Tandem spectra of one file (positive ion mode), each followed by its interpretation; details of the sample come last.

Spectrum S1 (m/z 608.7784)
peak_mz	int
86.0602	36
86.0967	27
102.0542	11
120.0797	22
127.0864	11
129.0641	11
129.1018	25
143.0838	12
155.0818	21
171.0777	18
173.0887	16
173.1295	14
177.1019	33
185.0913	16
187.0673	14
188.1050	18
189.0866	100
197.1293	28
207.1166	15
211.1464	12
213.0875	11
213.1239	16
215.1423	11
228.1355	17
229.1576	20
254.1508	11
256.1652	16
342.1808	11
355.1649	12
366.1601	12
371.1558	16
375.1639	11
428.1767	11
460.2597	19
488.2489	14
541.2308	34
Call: Fragments with one fitting formula: 102.0542 C4H8NO2+, 86.0967 C5H12N+, 86.0602 C4H8NO+. Commonly read as 86.0967 (leucine or isoleucine immonium), though other structures fit. tR 2.5 min.

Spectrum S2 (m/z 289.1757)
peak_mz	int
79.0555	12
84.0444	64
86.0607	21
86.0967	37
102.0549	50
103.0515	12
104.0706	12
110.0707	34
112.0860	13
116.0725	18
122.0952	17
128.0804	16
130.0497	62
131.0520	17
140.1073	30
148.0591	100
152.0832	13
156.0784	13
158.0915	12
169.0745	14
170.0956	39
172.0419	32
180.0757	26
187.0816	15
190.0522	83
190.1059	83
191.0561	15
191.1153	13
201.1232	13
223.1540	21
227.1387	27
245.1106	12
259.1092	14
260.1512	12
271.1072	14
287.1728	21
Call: Ion formula C13H25N2O5+; adduct and structure open. A better scan would help confirm this. tR 2.5 min.

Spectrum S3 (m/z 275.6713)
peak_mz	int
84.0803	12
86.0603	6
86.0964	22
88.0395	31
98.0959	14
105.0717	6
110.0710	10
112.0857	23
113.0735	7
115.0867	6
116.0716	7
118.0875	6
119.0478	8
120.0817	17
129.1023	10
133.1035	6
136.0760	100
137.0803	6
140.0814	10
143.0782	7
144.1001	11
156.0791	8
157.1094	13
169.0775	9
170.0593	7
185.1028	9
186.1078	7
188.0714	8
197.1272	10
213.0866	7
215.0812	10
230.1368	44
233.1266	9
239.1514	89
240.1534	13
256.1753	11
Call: Unassigned. tR 2.4 min.

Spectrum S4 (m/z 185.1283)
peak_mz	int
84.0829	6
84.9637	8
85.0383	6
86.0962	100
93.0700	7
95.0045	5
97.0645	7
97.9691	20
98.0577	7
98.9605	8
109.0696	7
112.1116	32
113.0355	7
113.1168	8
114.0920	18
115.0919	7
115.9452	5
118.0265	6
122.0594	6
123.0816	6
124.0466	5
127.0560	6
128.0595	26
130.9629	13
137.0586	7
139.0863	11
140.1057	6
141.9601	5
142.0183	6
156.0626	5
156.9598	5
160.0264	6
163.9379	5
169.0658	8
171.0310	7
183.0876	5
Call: Tentative composition C9H17N2O2+. Likely class: Carboxylic acids and derivatives. tR 2.4 min.
Peaks:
  m/z 86.0962 C5H12N+ loss of C4H5NO2
  m/z 93.0700 C7H9+ loss of C2H8N2O2
  m/z 97.0645 C6H9O+ loss of C3H8N2O
  m/z 112.1116 C7H14N+ loss of C2H3NO2
  m/z 114.0920 C6H12NO+ loss of C3H5NO
  m/z 122.0594 C7H8NO+ loss of C2H9NO
  m/z 139.0863 C7H11N2O+ loss of C2H6O

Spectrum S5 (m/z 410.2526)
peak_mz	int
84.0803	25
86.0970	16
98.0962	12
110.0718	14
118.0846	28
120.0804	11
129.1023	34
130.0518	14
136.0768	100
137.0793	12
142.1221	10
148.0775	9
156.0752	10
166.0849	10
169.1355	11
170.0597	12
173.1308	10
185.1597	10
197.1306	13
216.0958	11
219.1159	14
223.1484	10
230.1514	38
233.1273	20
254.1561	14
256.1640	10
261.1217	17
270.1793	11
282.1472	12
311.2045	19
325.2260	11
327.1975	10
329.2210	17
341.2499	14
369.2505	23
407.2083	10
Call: Fragments with one fitting formula: 129.1023 C6H13N2O+, 120.0804 C8H10N+, 98.0962 C6H12N+, 86.0970 C5H12N+, 84.0803 C5H10N+. Commonly read as 86.0970 (leucine or isoleucine immonium), 84.0803 (lysine or pipecolate immonium), though other structures fit. tR 2.5 min.

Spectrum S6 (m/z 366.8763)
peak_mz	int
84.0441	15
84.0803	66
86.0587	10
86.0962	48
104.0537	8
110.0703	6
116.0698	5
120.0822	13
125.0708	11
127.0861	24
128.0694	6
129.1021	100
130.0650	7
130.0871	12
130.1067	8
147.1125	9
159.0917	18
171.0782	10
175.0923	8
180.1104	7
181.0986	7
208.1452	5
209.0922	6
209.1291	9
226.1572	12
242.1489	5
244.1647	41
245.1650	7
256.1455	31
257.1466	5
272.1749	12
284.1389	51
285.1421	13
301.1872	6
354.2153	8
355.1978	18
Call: Fragments with one fitting formula: 159.0917 C10H11N2+, 147.1125 C6H15N2O2+, 130.0871 C6H12NO2+, 130.0650 C9H8N+, 116.0698 C5H10NO2+, 110.0703 C5H8N3+, 86.0962 C5H12N+, 84.0803 C5H10N+, 84.0441 C4H6NO+. Commonly read as 159.0917 (tryptophan immonium), 86.0962 (leucine or isoleucine immonium), 84.0803 (lysine or pipecolate immonium), though other structures fit. tR 2.4 min.

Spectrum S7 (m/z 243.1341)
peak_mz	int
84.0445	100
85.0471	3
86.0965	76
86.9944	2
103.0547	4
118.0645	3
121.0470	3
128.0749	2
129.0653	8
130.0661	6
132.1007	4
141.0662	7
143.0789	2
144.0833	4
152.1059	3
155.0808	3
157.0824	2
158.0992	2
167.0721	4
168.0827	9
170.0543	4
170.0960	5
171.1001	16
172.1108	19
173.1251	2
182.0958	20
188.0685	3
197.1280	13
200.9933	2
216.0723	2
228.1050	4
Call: Likely formula C11H18N2O4 ([M+H]+, ion C11H19N2O4+). Likely class: Carboxylic acids and derivatives. A better scan would help confirm this. tR 2.5 min.
Peaks:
  m/z 84.0445 C4H6NO+
  m/z 86.0965 C5H12N+
  m/z 103.0547 C8H7+
  m/z 129.0653 C5H9N2O2+
  m/z 141.0662 C6H9N2O2+
  m/z 197.1280 C10H17N2O2+ loss of CH2O2
Ranked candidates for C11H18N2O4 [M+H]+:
  Pyroglutamylleucine, CC(C)CC(NC(=O)C1CCC(=O)N1)C(=O)O 0.08
  PyroglutamylIsoleucine, CCC(C)C(NC(=O)C1CCC(=O)N1)C(=O)O 0.03
  other 0.89

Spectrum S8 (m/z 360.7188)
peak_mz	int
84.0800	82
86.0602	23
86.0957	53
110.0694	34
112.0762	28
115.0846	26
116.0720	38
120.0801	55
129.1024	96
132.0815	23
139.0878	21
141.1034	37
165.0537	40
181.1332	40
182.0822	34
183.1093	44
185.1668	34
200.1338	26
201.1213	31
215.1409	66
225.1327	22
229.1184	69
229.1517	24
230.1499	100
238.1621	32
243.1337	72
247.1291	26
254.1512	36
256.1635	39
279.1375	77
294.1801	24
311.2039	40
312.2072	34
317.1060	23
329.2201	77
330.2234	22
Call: Fragments with one fitting formula: 132.0815 C9H10N+, 129.1024 C6H13N2O+, 120.0801 C8H10N+, 112.0762 C6H10NO+, 86.0957 C5H12N+, 86.0602 C4H8NO+, 84.0800 C5H10N+. Commonly read as 120.0801 (phenylalanine immonium), 86.0957 (leucine or isoleucine immonium), 84.0800 (lysine or pipecolate immonium), though other structures fit. tR 2.4 min.

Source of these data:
Organism: Cutibacterium acnes
Mass spectrometer: maXis
Preparation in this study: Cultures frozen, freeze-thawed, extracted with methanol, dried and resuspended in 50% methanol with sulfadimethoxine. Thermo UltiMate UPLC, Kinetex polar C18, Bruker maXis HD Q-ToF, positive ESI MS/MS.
Sample metadata: method: polar C18 reverse phase, positive ESI, maXis Q-ToF; strain: Propionibacterium acnes HL030PA2; material: bacterial culture; extract: methanol; medium: fecal culture medium with bile salts; time: 72 h anaerobic incubation
Title: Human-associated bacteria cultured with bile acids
